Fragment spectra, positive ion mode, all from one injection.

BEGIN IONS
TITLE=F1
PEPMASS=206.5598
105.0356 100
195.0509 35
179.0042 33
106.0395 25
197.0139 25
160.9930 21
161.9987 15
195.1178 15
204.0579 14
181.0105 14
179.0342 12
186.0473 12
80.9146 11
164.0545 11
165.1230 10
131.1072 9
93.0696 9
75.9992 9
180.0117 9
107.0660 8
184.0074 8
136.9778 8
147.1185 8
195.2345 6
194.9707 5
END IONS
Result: No annotation. Retention 5.5 min.

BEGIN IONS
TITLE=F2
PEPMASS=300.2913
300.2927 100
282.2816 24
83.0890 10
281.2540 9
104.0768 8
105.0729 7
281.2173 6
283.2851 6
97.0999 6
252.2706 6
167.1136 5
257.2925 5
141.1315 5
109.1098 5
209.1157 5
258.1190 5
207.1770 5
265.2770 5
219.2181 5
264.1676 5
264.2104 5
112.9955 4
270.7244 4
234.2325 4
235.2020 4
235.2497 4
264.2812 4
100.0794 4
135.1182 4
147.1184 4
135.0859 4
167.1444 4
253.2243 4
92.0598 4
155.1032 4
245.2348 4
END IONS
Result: Ion formula probably C18H38NO2+. Retention 5.6 min.

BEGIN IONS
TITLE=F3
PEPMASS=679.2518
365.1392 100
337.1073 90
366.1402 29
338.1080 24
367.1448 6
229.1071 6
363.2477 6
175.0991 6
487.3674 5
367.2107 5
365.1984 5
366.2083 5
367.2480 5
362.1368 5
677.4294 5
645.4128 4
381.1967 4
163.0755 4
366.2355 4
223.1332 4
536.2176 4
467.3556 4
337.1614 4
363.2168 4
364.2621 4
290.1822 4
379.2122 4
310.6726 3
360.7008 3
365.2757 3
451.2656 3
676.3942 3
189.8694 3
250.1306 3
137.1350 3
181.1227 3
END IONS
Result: Ion formula probably C35H35N8O5S+. This scan alone may not settle the call. Retention 5.6 min.
Chance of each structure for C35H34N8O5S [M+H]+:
  0.24 [C-]#[N+]C(=Cc1cc2c(s1)-c1ccc(N(C)CCOC(=O)NCc3ccc(COc4nc(N)nc5nc[nH]c45)cc3)cc1C2(C)C)C(=O)OC
  0.17 COC(=O)C(C#N)=Cc1cc2c(s1)-c1ccc(N(C)CCOC(=O)NCc3ccc(COc4nc(N)nc5nc[nH]c45)cc3)cc1C2(C)C
  0.59 something else

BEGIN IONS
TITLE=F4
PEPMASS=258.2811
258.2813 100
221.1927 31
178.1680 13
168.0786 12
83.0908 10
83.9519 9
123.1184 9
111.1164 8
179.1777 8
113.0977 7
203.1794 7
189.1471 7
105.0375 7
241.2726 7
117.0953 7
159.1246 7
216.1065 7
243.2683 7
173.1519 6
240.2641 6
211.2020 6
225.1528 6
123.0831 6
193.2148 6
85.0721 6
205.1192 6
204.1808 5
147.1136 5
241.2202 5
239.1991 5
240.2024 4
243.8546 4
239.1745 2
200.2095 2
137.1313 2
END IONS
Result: Not annotated. Retention 5.7 min.

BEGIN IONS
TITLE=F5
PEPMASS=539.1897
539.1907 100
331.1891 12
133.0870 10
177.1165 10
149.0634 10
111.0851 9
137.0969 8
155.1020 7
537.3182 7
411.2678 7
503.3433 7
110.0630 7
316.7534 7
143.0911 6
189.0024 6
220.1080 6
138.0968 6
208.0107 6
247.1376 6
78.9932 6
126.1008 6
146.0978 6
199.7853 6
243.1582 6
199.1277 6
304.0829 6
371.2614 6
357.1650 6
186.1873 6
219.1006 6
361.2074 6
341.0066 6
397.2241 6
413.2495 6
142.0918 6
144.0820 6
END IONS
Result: Ion formula probably C27H32NaO10+. This ion alone may not settle the call. Retention 5.8 min.

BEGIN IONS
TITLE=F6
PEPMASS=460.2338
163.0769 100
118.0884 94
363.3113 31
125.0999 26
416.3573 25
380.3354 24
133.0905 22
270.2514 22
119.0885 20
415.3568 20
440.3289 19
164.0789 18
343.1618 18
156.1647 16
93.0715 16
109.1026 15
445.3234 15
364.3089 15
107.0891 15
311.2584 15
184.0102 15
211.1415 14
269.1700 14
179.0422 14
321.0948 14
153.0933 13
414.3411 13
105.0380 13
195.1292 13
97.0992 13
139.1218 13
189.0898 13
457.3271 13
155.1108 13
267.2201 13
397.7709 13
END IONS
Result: By mass alone: 118.0884 C5H12NO2+, 109.1026 C8H13+, 93.0715 C7H9+. Retention 6.2 min.

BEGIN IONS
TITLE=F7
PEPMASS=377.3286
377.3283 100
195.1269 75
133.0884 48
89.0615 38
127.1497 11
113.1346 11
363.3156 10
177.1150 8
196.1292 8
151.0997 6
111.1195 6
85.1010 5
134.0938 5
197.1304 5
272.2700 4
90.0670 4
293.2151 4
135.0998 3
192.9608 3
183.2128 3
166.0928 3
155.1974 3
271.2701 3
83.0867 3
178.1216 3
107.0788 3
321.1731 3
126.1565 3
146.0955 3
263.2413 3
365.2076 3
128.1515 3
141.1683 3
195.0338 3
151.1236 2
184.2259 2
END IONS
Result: Likely formula C21H44O5 ([M+H]+, ion C21H45O5+). Class: Organooxygen compounds. Retention 6.7 min.
Peak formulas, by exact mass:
  85.1010 C6H13+
  111.1195 C8H15+
  113.1346 C8H17+
  127.1497 C9H19+
  183.2128 C13H27+
  363.3156 C20H43O5+ (loss of CH2)
  377.3283 C21H45O5+ (precursor)
Chance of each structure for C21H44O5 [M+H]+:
  0.43 2-[2-[2-(2-tridecoxyethoxy)ethoxy]ethoxy]ethanol, CCCCCCCCCCCCCOCCOCCOCCOCCO
  0.05 2-[2-[2-[2-(11-methyldodecoxy)ethoxy]ethoxy]ethoxy]ethanol, CC(C)CCCCCCCCCCOCCOCCOCCOCCO
  0.52 something else

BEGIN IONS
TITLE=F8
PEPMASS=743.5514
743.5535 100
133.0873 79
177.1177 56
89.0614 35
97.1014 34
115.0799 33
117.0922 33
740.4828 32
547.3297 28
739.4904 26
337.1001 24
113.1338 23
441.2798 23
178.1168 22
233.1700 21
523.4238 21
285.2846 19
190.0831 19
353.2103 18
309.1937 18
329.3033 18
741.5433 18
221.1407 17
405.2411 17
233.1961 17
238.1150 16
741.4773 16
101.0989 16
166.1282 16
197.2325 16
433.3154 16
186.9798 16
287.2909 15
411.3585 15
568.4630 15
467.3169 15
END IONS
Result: By mass alone: 113.1338 C8H17+, 97.1014 C7H13+, 89.0614 C4H9O2+. Commonly read as 89.0614 (polyethylene glycol unit), though other structures fit. Retention 7.3 min.

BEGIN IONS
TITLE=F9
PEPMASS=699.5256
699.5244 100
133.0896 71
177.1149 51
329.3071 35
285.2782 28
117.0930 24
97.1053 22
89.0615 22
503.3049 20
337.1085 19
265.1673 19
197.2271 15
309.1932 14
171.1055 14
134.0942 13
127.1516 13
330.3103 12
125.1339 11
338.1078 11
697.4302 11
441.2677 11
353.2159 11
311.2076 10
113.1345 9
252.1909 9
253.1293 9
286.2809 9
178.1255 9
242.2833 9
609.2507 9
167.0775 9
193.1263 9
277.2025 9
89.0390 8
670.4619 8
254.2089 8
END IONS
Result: By mass alone: 125.1339 C9H17+, 113.1345 C8H17+, 89.0615 C4H9O2+. Commonly read as 89.0615 (polyethylene glycol unit), though other structures fit. Retention 7.3 min.

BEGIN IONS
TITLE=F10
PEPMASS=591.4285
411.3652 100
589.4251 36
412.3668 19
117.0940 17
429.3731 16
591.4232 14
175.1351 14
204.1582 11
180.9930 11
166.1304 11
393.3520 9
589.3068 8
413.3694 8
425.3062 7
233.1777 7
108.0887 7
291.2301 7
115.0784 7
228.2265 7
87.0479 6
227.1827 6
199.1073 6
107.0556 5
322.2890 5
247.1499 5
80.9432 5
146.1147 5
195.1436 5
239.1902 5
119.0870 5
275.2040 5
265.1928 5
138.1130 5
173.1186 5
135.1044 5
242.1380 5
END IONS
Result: Ion formula probably C35H59O7+. Retention 7.6 min.
Peak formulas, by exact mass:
  119.0870 C9H11+
  135.1044 C6H15O3+
  173.1186 C9H17O3+
  175.1351 C9H19O3+
  227.1827 C17H23+
  233.1777 C12H25O4+
  247.1499 C19H19+
  275.2040 C18H27O2+
  393.3520 C29H45+
  411.3652 C29H47O+
  429.3731 C29H49O2+

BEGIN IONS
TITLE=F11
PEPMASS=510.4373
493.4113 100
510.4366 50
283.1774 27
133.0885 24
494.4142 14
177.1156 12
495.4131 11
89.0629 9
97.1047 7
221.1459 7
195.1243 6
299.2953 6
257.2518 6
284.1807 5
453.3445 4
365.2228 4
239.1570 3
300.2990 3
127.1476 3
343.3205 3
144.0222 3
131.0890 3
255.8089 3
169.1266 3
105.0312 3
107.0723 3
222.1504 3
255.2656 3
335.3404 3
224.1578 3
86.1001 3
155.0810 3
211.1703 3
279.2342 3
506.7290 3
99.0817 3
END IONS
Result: [M+NH4]+ of C27H56O7; a weak lead is CCCCCCCCCCCCCCCOCCOCCOCCOCCOCCOCCO or something close to it. Class: Organooxygen compounds. Retention 7.7 min.
Peak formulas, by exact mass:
  195.1243 C8H19O5+
  257.2518 C16H33O2+
  283.1774 C12H27O7+
  493.4113 C27H57O7+ (loss of NH3)
  510.4366 C27H60NO7+ (precursor)
Chance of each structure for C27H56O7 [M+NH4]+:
  0.59 CCCCCCCCCCCCCCCOCCOCCOCCOCCOCCOCCO
  0.41 something else

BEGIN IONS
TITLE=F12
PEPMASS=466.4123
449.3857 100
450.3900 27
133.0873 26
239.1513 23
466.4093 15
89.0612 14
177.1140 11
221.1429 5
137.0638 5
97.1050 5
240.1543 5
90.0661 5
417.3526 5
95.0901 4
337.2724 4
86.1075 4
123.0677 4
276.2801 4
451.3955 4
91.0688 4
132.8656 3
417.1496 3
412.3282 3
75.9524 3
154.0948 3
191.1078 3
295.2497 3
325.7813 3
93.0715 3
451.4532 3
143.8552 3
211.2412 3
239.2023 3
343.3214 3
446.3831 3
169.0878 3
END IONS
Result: [M+NH4]+ of C25H52O6; a weak lead is CCCCCCCCCCCCCCCOCCOCCOCCOCCOCCO or something close to it. Class: Organooxygen compounds. Retention 7.7 min.
Peak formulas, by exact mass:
  239.1513 C10H23O6+
  449.3857 C25H53O6+ (loss of NH3)
  466.4093 C25H56NO6+ (precursor)
Chance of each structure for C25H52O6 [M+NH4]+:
  0.54 CCCCCCCCCCCCCCCOCCOCCOCCOCCOCCO
  0.46 something else

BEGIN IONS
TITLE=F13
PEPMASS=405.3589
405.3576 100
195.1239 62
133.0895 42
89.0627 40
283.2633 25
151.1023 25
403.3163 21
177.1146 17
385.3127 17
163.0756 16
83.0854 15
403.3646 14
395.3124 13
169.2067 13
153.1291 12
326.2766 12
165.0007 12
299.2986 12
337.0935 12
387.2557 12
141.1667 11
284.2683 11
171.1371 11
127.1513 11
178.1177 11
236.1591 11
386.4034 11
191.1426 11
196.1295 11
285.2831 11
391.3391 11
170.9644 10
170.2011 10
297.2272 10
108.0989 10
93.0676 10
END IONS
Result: Ion formula probably C23H49O5+. This ion alone may not settle the call. Retention 7.8 min.

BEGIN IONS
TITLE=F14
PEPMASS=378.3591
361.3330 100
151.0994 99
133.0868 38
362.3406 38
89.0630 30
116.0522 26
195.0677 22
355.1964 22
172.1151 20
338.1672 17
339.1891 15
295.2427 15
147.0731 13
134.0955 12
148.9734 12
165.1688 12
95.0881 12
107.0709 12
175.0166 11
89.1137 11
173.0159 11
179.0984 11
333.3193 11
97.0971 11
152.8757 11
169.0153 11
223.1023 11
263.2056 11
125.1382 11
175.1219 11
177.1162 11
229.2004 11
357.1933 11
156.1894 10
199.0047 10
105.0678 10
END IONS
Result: Ion formula C21H48NO4+; adduct and structure open. This scan alone may not settle the call. Retention 7.8 min.

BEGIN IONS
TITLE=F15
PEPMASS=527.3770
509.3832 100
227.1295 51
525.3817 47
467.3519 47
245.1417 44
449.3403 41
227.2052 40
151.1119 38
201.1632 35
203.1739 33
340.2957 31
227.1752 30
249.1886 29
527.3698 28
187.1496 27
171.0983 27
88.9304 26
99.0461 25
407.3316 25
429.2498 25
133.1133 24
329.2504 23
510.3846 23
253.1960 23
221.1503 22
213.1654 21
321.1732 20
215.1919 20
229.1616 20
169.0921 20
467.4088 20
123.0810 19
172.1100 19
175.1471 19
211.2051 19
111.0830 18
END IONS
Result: Ion formula probably C33H51O5+. Retention 7.9 min.

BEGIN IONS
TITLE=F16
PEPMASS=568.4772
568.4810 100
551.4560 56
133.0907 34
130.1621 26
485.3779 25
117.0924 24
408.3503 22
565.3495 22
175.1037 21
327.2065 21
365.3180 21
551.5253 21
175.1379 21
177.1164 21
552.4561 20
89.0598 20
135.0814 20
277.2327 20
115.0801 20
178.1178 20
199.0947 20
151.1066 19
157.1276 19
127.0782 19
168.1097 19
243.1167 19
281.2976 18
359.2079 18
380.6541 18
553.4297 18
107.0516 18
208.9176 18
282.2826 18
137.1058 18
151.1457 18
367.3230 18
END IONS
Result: Ion formula probably C30H66NO8+. The call may need more than this one scan. Retention 8.1 min.

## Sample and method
Source: Homo sapiens
Instrument: maXis
Study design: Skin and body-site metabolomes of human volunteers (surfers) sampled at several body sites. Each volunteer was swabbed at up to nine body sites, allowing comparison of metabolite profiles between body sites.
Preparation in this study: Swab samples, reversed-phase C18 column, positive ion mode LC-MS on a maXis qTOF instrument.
Method: C18 column, positive mode, maXis
Material: skin swab, foot
Study: Surferbiome Morocco
